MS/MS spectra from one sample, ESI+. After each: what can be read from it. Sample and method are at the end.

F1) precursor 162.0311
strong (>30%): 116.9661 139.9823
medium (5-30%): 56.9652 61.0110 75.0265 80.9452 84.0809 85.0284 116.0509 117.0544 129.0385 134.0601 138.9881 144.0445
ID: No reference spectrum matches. No confident formula. Fragments with one fitting formula: 85.0284 C4H5O2+. tR 1.6 min.

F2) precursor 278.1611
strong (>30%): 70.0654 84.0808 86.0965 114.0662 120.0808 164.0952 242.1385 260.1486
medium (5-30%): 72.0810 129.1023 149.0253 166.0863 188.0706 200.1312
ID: Tentative composition C12H24NO6+. A better scan would help confirm this. Estimated probability 0.82. tR 1.2 min.
Annotated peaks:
- 260.1486 C12H22NO5+
- 242.1385 C12H20NO4+
- 166.0863 C9H12NO2+
- 120.0808 C8H10N+
- 86.0965 C5H12N+
- 84.0808 C5H10N+
- 72.0810 C4H10N+
- 70.0654 C4H8N+

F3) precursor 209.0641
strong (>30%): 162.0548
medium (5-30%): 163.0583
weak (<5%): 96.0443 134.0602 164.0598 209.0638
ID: Ion C10H10NO4+, likely [M+H]+ of C10H9NO4; structure open. The selected precursor is its M+1 isotope peak. Estimated probability 0.85. tR 1.5 min.

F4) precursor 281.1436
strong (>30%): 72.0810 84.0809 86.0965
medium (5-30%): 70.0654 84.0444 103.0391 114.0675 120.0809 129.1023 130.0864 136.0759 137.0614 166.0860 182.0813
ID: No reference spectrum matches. No confident formula. Fragments with one fitting formula: 120.0809 C8H10N+, 103.0391 C4H7O3+, 86.0965 C5H12N+, 84.0809 C5H10N+, 84.0444 C4H6NO+, 72.0810 C4H10N+, 70.0654 C4H8N+. tR 1.4 min.

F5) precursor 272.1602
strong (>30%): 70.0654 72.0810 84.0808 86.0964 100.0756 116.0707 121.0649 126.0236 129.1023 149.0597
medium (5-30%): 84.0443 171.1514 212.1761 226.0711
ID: Tentative composition C12H22N3O4+. Estimated probability 0.53. tR 1.3 min.
Annotated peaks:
- 149.0597 C9H9O2+
- 129.1023 C6H13N2O+
- 121.0649 C8H9O+
- 116.0707 C5H10NO2+
- 100.0756 C5H10NO+
- 86.0964 C5H12N+
- 84.0808 C5H10N+
- 84.0443 C4H6NO+
- 72.0810 C4H10N+
- 70.0654 C4H8N+

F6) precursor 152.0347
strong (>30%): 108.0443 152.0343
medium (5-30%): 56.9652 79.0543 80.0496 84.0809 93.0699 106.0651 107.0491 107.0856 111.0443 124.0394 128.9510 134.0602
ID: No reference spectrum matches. No confident formula. Mass differences fit CO to 124.0394, CO2 to 108.0443. Fragments with one fitting formula: 80.0496 C5H6N+. tR 1.4 min.

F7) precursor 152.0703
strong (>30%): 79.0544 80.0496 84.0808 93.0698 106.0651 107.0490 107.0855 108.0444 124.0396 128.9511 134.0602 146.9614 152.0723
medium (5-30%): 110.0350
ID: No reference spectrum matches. Formula candidates: C8H10NO2+, score 0.86. The first would be C8H9NO2 as [M+H]+. If C8H10NO2+: fragment formulas: 134.0602 C8H8NO+, 124.0396 C6H6NO2+, 108.0444 C6H6NO+, 107.0490 C7H7O+, 106.0651 C7H8N+, 93.0698 C7H9+, 80.0496 C5H6N+, 79.0544 C6H7+. Mass differences fit H2O to 134.0602, C2H4 to 124.0396, CH3NO to 107.0490, CH2O2 to 106.0651. tR 1.3 min.

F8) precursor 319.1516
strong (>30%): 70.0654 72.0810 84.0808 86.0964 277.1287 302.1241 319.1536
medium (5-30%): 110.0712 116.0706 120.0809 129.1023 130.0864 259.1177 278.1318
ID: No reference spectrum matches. Formula candidates: C13H23N2O7+, score 0.27. Mass differences fit NH3 to 302.1241, C8H13NO5 to 116.0706. Fragments with one fitting formula: 120.0809 C8H10N+, 116.0706 C5H10NO2+, 86.0964 C5H12N+, 84.0808 C5H10N+, 72.0810 C4H10N+, 70.0654 C4H8N+. tR 1.6 min.

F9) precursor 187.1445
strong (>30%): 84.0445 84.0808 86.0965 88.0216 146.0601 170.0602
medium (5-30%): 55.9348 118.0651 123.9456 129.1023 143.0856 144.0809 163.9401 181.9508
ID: Tentative composition C9H19N2O2+. Some main peaks are unassigned, so the spectrum may be mixed. tR 1.4 min.

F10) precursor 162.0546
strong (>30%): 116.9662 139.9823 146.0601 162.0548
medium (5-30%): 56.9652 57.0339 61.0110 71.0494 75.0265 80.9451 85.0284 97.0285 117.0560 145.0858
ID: Tentative composition C9H8NO2+. Some main peaks are unassigned, so the spectrum may be mixed. tR 1.5 min.

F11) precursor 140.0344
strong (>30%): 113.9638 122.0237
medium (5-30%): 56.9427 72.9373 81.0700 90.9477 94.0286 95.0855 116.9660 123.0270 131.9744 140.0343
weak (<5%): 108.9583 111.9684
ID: Ion C6H6NO3+, likely [M+H]+ of C6H5NO3; structure open. Some main peaks are unassigned, so the spectrum may be mixed. tR 1.3 min.

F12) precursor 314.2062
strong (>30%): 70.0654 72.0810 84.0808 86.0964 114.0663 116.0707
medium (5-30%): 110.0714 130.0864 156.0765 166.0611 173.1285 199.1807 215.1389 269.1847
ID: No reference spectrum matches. Formula candidates: C15H28N3O4+, score 0.27. Mass differences fit CH3NO to 269.1847. Fragments with one fitting formula: 116.0707 C5H10NO2+, 86.0964 C5H12N+, 84.0808 C5H10N+, 72.0810 C4H10N+, 70.0654 C4H8N+. tR 1.2 min.

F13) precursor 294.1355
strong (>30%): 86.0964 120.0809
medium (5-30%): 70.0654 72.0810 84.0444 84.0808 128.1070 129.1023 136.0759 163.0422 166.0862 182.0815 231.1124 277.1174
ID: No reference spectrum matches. Formula candidates: C12H24NO5S+, score 0.25. Fragments with one fitting formula: 120.0809 C8H10N+, 86.0964 C5H12N+, 84.0808 C5H10N+, 84.0444 C4H6NO+, 72.0810 C4H10N+, 70.0654 C4H8N+. tR 1.2 min.

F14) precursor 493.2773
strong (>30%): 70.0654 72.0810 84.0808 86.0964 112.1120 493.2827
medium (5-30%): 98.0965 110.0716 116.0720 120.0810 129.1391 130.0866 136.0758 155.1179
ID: Tentatively O=C1C2c3cc(ccc3OC2c2ccc(O)cc2)C2CC(O)=NCCCN1CCCCNCCCN2 or a related isomer (C28H36N4O4, [M+H]+). A better scan would help confirm this. Estimated probability 0.51. tR 1.5 min.
Annotated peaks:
- 493.2827 C28H37N4O4+ (precursor)
- 155.1179 C8H15N2O+
- 136.0758 C8H10NO+
- 130.0866 C6H12NO2+
- 129.1391 C7H17N2+
- 120.0810 C8H10N+
- 116.0720 C5H10NO2+
- 112.1120 C7H14N+
- 110.0716 C5H8N3+
- 98.0965 C6H12N+
- 86.0964 C5H12N+
- 84.0808 C5H10N+
- 72.0810 C4H10N+
- 70.0654 C4H8N+
Ranked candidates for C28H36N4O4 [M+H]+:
- O=C1C2c3cc(ccc3OC2c2ccc(O)cc2)C2CC(O)=NCCCN1CCCCNCCCN2: 0.30
- O=C1CC2NCCCNCCCCN(CCCN1)C(=O)C=Cc1ccc(O)c(c1)Oc1ccc2cc1: 0.07
- O=C1CC2NCCCNCCCCN(CCCN1)C(=O)C1c3c(cccc32)OC1c1ccc(O)cc1: 0.04
- not listed: 0.59

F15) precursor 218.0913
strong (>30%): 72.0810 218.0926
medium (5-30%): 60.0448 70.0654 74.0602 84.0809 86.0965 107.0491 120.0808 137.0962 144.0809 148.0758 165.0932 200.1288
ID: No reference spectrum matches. Formula candidates: C11H12N3O2+, score 0.09. Fragments with one fitting formula: 144.0809 C10H10N+, 120.0808 C8H10N+, 86.0965 C5H12N+, 84.0809 C5H10N+, 74.0602 C3H8NO+, 72.0810 C4H10N+, 70.0654 C4H8N+, 60.0448 C2H6NO+. tR 1.6 min.

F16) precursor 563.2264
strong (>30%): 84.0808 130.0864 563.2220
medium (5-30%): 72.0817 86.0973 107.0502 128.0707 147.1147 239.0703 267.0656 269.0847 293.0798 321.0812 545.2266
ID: Ion C27H35N2O11+, likely [M+H]+ of C27H34N2O11; structure open. Estimated probability 0.71. tR 1.4 min.
Annotated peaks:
- 563.2220 C27H35N2O11+ (precursor)
- 321.0812 C12H17O10+
- 293.0798 C18H13O4+
- 269.0847 C9H17O9+
- 267.0656 C16H11O4+
- 239.0703 C15H11O3+
- 130.0864 C6H12NO2+
- 128.0707 C6H10NO2+
- 107.0502 C7H7O+
- 86.0973 C5H12N+
- 84.0808 C5H10N+
- 72.0817 C4H10N+

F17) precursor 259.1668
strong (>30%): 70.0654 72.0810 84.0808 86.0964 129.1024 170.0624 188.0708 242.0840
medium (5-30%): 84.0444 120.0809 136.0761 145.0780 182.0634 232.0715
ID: Tentative composition C12H23N2O4+. The call may need more than this one scan. Estimated probability 0.73. tR 1.6 min.
Annotated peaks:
- 136.0761 C8H10NO+
- 129.1024 C6H13N2O+
- 120.0809 C8H10N+
- 86.0964 C5H12N+
- 84.0808 C5H10N+
- 84.0444 C4H6NO+
- 72.0810 C4H10N+
- 70.0654 C4H8N+

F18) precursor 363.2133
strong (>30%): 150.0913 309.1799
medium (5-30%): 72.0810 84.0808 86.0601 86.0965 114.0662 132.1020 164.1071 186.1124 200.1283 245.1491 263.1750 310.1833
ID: Ion C16H31N2O7+, likely [M+H]+ of C16H30N2O7; structure open. Estimated probability 0.85. tR 1.3 min.
Annotated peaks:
- 309.1799 C16H25N2O4+
- 263.1750 C15H23N2O2+
- 245.1491 C11H21N2O4+
- 200.1283 C10H18NO3+
- 186.1124 C9H16NO3+
- 164.1071 C10H14NO+
- 150.0913 C9H12NO+
- 132.1020 C6H14NO2+
- 86.0965 C5H12N+
- 86.0601 C4H8NO+
- 84.0808 C5H10N+
- 72.0810 C4H10N+

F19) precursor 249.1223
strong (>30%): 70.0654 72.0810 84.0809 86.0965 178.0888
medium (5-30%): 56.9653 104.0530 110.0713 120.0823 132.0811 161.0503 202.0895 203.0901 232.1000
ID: The ion is C13H17N2O3+. A better scan would help confirm this. Estimated probability 0.96. tR 1.2 min.
Annotated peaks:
- 132.0811 C9H10N+
- 86.0965 C5H12N+
- 84.0809 C5H10N+
- 72.0810 C4H10N+
- 70.0654 C4H8N+

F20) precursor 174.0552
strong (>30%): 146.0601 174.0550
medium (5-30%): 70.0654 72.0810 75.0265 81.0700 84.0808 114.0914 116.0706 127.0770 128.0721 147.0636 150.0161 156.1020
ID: The ion is C10H8NO2+. A better scan would help confirm this. tR 1.3 min.

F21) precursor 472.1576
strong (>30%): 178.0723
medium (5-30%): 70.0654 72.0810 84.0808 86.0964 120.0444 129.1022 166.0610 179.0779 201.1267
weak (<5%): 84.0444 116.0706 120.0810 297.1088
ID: [M+H]+ of C20H21N7O7; best candidate, uncertain: 10-Formyldihydrofolate, Nc1nc2c(c(=O)[nH]1)N=C(CN(C=O)c1ccc(C(=O)NC(CCC(=O)O)C(=O)O)cc1)CN2. Estimated probability 0.66. tR 1.6 min.
Annotated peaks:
- 201.1267 C14H17O+
- 166.0610 C7H8N3O2+
- 129.1022 C6H13N2O+
- 120.0444 C7H6NO+
- 116.0706 C5H10NO2+
- 86.0964 C5H12N+
- 84.0808 C5H10N+
- 84.0444 C4H6NO+
- 72.0810 C4H10N+
- 70.0654 C4H8N+
Ranked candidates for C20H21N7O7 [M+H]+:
- 10-Formyldihydrofolate, Nc1nc2c(c(=O)[nH]1)N=C(CN(C=O)c1ccc(C(=O)NC(CCC(=O)O)C(=O)O)cc1)CN2: 0.66
- Nc1nc2c(c(=O)[nH]1)N=C(CNc1ccc(C(=O)NC(CCC(=O)OC=O)C(=O)O)cc1)CN2: 0.07
- Nc1nc2c(c(=O)[nH]1)N(C=O)C(CNc1ccc(C(=O)NC(CCC(=O)O)C(=O)O)cc1)C=N2: 0.05
- Nc1nc2c(c(=O)[nH]1)N=C(CNc1ccc(C(=O)N(C=O)C(CCC(=O)O)C(=O)O)cc1)CN2: 0.04
- not listed: 0.18

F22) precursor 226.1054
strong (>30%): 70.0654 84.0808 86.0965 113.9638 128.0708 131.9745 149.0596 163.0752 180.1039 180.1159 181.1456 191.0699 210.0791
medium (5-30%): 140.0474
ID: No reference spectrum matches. No confident formula. Fragments with one fitting formula: 86.0965 C5H12N+, 84.0808 C5H10N+, 70.0654 C4H8N+. tR 1.2 min.

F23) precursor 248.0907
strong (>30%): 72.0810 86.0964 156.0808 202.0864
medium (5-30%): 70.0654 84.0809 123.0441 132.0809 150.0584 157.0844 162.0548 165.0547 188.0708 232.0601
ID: Tentative composition C13H14NO4+. Estimated probability 0.80. tR 1.5 min.
Annotated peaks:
- 232.0601 C12H10NO4+
- 202.0864 C12H12NO2+
- 188.0708 C11H10NO2+
- 165.0547 C9H9O3+
- 162.0548 C9H8NO2+
- 156.0808 C11H10N+
- 132.0809 C9H10N+
- 123.0441 C7H7O2+
- 84.0809 C5H10N+
- 70.0654 C4H8N+
Ranked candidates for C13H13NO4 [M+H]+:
- 2-(1-methylindol-3-yl)butanedioic acid, Cn1cc(C(CC(=O)O)C(=O)O)c2ccccc21: 0.21
- not listed: 0.79

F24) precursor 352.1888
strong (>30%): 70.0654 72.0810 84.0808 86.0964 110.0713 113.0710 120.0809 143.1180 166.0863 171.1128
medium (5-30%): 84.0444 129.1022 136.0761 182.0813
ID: Tentatively Ala-Val-Tyr, CC(N)C(=O)NC(C(=O)NC(Cc1ccc(O)cc1)C(=O)O)C(C)C or a related isomer (C17H25N3O5, [M+H]+). Estimated probability 0.51. tR 1.4 min.
Annotated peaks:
- 182.0813 C9H12NO3+
- 171.1128 C8H15N2O2+
- 166.0863 C9H12NO2+
- 143.1180 C7H15N2O+
- 136.0761 C8H10NO+
- 129.1022 C6H13N2O+
- 120.0809 C8H10N+
- 113.0710 C5H9N2O+
- 110.0713 C5H8N3+
- 86.0964 C5H12N+
- 84.0808 C5H10N+
- 84.0444 C4H6NO+
- 72.0810 C4H10N+
- 70.0654 C4H8N+

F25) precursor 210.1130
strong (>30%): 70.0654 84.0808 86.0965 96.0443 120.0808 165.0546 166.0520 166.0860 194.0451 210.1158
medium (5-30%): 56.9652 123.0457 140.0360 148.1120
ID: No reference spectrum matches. No confident formula. Mass differences fit C2H7N to 165.0546. Fragments with one fitting formula: 148.1120 C10H14N+, 120.0808 C8H10N+, 86.0965 C5H12N+, 84.0808 C5H10N+, 70.0654 C4H8N+. tR 1.2 min.

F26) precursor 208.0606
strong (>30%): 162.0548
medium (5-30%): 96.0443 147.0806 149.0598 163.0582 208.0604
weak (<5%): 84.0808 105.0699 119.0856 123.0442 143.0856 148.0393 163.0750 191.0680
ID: Ion C10H10NO4+, likely [M+H]+ of C10H9NO4; structure open. Estimated probability 0.88. tR 1.4 min.
Annotated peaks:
- 208.0604 C10H10NO4+ (precursor)
- 162.0548 C9H8NO2+
- 149.0598 C9H9O2+
- 96.0443 C5H6NO+

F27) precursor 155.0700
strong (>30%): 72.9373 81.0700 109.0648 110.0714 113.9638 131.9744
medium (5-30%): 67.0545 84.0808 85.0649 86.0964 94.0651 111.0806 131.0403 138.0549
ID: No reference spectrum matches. No confident formula. Mass differences fit CO2 to 111.0806, CH2O2 to 109.0648, C2H2O3 to 81.0700. Fragments with one fitting formula: 94.0651 C6H8N+, 81.0700 C6H9+, 67.0545 C5H7+. tR 1.5 min.

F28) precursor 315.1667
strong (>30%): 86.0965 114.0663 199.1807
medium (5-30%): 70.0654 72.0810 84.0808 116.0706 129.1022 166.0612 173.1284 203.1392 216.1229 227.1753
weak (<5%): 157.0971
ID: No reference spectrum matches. Formula candidates: C13H23N4O5+, score 0.41. Fragments with one fitting formula: 116.0706 C5H10NO2+, 86.0965 C5H12N+, 84.0808 C5H10N+, 72.0810 C4H10N+, 70.0654 C4H8N+. tR 1.4 min.

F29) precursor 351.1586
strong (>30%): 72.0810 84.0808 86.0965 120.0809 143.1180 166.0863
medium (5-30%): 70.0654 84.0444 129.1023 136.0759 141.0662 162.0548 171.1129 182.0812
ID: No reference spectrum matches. Formula candidates: C14H27N2O6S+, score 0.10. Fragments with one fitting formula: 120.0809 C8H10N+, 86.0965 C5H12N+, 84.0808 C5H10N+, 84.0444 C4H6NO+, 72.0810 C4H10N+, 70.0654 C4H8N+. tR 1.4 min.

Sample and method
Sample origin: Mus musculus
MS platform: Q-Exactive
Study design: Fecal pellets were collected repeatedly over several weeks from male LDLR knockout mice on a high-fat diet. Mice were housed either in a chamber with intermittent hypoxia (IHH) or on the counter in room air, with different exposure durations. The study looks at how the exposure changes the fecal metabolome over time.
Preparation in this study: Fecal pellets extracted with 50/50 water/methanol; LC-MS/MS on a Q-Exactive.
Run details: setting: In chamber; time: collection 1; dose: 4 weeks; material: feces; treatment: intermittent hypoxia (IHH); latitude and longitude as deposited: 32.84 N, 117.26 W; genotype: LDLR knockout; medium: high-fat diet; cage: 10; extract: 50/50 water/methanol
Study: Mouse Fecal Metabolites
Repository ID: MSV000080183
